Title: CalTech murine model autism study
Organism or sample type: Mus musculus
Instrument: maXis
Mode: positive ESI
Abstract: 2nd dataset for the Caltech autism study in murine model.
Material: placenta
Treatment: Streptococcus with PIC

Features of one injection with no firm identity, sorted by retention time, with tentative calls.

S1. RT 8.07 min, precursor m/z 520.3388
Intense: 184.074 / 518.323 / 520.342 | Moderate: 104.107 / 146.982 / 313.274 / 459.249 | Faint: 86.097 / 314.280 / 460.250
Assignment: Composition C26H51NO7P+; not identified further.

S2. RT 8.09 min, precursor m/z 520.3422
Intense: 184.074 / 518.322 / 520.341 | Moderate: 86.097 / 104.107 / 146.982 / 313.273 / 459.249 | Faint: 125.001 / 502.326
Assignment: Composition C26H51NO7P+; not identified further. This scan alone may not settle the call.

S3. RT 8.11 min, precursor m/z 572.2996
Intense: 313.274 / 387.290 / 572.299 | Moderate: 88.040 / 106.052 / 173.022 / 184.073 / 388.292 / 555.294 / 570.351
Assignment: Likely the lipid LPS 22:5 (C28H46NO9P, [M+H]+).
Annotated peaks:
  m/z 572.299 C28H47NO9P+ (precursor)
  m/z 387.290 C25H39O3+
  m/z 313.274 C19H37O3+
  m/z 184.073 C9H12O4+•
  m/z 173.022 C3H10O6P+
  m/z 88.040 C3H6NO2+

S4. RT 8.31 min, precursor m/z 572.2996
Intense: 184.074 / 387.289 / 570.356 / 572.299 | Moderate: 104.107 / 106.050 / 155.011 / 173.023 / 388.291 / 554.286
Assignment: A weak lead: LPS 22:5, C28H46NO9P, [M+H]+.
Annotated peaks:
  m/z 572.299 C28H47NO9P+ (precursor)
  m/z 387.289 C25H39O3+
  m/z 184.074 C5H15NO4P+
  m/z 155.011 C3H8O5P+
  m/z 106.050 C3H8NO3+
  m/z 104.107 C5H14NO+

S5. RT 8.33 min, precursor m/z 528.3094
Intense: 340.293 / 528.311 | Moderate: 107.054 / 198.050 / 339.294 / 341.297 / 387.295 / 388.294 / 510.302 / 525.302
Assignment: Ion formula probably C27H47NO7P+. This scan alone may not settle the call.

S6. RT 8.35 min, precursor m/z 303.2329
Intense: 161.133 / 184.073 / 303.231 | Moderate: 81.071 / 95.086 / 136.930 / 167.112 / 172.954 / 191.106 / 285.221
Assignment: Low-mass fragments fit 161.133 C12H17+, 95.086 C7H11+, 81.071 C6H9+.

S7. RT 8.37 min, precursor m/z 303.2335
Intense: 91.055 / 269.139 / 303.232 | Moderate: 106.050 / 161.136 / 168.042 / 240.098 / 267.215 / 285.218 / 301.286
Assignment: Composition C20H31O2+; not identified further. This scan alone may not settle the call. Some main peaks are unassigned, so the spectrum may be mixed.

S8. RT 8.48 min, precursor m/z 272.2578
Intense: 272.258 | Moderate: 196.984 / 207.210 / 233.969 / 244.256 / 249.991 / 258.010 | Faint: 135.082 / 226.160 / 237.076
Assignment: Composition C16H34NO2+; not identified further. This scan alone may not settle the call.

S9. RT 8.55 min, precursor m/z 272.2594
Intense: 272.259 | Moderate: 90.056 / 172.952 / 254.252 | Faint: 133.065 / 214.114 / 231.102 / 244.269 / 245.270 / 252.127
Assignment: Composition C16H34NO2+; not identified further.

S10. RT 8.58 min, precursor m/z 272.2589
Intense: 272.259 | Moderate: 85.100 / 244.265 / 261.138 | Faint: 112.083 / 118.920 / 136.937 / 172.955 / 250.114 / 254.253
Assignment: Composition C16H34NO2+; not identified further.

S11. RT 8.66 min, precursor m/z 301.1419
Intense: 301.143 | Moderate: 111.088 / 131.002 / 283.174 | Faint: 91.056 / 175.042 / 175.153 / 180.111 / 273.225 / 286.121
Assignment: Composition C16H22NaO4+; not identified further. Another ion of the same compound would help confirm this.

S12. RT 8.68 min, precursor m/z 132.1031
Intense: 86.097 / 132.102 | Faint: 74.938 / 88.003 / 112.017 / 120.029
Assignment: Mass differences fit CH2O2 to 86.097. Low-mass fragments fit 86.097 C5H12N+. Often a marker: 86.097 (leucine or isoleucine immonium); isomers are possible.

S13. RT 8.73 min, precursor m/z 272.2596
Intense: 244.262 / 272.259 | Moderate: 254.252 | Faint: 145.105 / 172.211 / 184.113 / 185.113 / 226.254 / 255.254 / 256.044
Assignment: Ion formula probably C16H34NO2+.

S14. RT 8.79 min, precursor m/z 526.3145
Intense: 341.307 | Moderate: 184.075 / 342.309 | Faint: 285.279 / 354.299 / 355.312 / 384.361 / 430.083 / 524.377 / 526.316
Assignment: A weak lead: LPS 18:0, C24H48NO9P, [M+H]+. This scan alone may not settle the call.
Annotated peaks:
  m/z 526.316 C24H49NO9P+ (precursor)
  m/z 341.307 C21H41O3+
  m/z 285.279 C18H37O2+
  m/z 184.075 C5H15NO4P+

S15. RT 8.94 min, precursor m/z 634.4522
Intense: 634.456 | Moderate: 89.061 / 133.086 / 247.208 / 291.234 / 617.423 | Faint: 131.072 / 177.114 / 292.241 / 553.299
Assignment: Composition C33H64NO10+; not identified further. Class: Phenol ethers.
Annotated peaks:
  m/z 634.456 C33H64NO10+ (precursor)
  m/z 292.241 C19H32O2+•
  m/z 291.234 C19H31O2+
  m/z 247.208 C17H27O+
  m/z 133.086 C6H13O3+
  m/z 131.072 C6H11O3+
  m/z 89.061 C4H9O2+

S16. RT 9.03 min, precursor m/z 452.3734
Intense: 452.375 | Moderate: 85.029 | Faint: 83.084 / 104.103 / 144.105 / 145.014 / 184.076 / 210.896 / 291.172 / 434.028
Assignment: Ion formula probably C27H50NO4+. Class: Fatty Acyls.
Annotated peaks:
  m/z 452.375 C27H50NO4+ (precursor)
  m/z 85.029 C4H5O2+

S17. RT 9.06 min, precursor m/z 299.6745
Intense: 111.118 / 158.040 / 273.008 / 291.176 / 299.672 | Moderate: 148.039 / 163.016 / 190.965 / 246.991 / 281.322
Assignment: Unassigned.

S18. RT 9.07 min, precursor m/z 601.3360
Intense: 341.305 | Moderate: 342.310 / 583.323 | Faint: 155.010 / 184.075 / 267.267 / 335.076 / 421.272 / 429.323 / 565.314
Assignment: Likely the lipid LPI 18:0 (C27H53O12P, [M+H]+). This scan alone may not settle the call.
Annotated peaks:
  m/z 565.314 C27H50O10P+
  m/z 429.323 C24H45O6+
  m/z 421.272 C21H42O6P+
  m/z 341.305 C21H41O3+
  m/z 335.076 C9H20O11P+
  m/z 155.010 C3H8O5P+

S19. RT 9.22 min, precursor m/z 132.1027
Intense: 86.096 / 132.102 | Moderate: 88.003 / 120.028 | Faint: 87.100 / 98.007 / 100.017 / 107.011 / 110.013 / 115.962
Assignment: Ion C6H14NO2+, likely [M+H]+ of C6H13NO2; structure open. Class: Carboxylic acids and derivatives.
Annotated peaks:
  m/z 132.102 C6H14NO2+ (precursor)
  m/z 86.096 C5H12N+

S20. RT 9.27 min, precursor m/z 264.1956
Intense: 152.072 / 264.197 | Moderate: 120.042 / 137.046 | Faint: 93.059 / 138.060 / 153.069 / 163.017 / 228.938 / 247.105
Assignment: Ion C16H26NO2+, likely [M+H]+ of C16H25NO2; structure open.

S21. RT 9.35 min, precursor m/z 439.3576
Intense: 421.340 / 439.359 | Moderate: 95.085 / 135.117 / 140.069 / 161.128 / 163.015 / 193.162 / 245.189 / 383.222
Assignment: Ion formula probably C30H47O2+. Some main peaks are unassigned, so the spectrum may be mixed.

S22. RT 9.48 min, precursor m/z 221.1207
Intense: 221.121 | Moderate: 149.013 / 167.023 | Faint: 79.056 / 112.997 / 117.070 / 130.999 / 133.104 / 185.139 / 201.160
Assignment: No annotation.

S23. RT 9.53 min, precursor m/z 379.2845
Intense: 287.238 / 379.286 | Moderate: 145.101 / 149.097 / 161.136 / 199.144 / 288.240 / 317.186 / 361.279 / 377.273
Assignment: Composition C23H39O4+; not identified further.

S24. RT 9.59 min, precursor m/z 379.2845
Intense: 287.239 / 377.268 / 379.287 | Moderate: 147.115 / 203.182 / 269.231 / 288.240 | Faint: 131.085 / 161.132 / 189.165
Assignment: Ion formula probably C23H39O4+. This scan alone may not settle the call.

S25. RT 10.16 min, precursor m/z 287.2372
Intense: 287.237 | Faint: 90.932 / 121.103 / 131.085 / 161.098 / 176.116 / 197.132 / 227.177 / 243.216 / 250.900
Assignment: Ion formula probably C20H31O+. This scan alone may not settle the call.

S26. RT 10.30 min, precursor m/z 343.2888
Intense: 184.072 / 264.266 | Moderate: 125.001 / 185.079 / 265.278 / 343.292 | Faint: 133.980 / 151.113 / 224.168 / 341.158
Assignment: No confident match or formula.

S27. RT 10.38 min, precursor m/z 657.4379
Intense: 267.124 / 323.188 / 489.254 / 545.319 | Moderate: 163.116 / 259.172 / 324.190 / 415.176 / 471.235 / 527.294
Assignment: Not annotated.

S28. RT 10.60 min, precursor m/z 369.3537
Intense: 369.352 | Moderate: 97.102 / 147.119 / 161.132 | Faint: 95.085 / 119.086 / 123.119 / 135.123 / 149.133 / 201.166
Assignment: Composition C27H45+; not identified further. This scan alone may not settle the call.

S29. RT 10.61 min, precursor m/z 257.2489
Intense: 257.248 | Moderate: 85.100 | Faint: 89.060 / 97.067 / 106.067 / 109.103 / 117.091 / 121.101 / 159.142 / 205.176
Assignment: Ion C16H33O2+, likely [M+H]+ of C16H32O2; structure open.

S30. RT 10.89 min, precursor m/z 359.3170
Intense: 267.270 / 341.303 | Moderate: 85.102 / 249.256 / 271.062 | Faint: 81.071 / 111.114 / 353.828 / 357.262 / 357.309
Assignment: A weak lead: MG 18:0, C21H42O4, [M+H]+.
Annotated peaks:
  m/z 267.270 C18H35O+
  m/z 85.102 C6H13+

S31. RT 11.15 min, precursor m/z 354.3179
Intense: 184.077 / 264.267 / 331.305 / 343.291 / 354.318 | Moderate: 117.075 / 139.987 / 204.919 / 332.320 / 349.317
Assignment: No confident match or formula.

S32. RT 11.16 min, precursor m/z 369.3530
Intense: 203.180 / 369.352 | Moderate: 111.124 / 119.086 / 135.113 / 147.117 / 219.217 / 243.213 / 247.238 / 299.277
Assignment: Ion formula probably C27H45+.

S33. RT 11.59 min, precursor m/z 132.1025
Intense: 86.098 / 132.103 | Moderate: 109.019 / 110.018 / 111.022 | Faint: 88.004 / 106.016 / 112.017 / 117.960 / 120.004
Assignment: Ion C6H14NO2+, likely [M+H]+ of C6H13NO2; structure open. Class: Carboxylic acids and derivatives.
Candidates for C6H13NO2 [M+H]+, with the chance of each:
  Leucine, CC(C)CC(N)C(=O)O, p=0.15
  Isoleucine, CCC(C)C(N)C(=O)O, p=0.04
  none of these, p=0.81
Annotated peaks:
  m/z 132.103 C6H14NO2+ (precursor)
  m/z 86.098 C5H12N+

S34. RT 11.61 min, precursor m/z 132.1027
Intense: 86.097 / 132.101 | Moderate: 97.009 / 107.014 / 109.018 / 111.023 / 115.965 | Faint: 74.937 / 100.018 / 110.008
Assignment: Tentatively Leucine, CC(C)CC(N)C(=O)O or a related isomer (C6H13NO2, [M+H]+). Class: Carboxylic acids and derivatives. This scan alone may not settle the call.
Candidates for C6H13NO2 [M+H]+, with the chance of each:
  Leucine, CC(C)CC(N)C(=O)O, p=0.57
  Isoleucine, CCC(C)C(N)C(=O)O, p=0.08
  none of these, p=0.35
Annotated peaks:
  m/z 132.101 C6H14NO2+ (precursor)
  m/z 86.097 C5H12N+
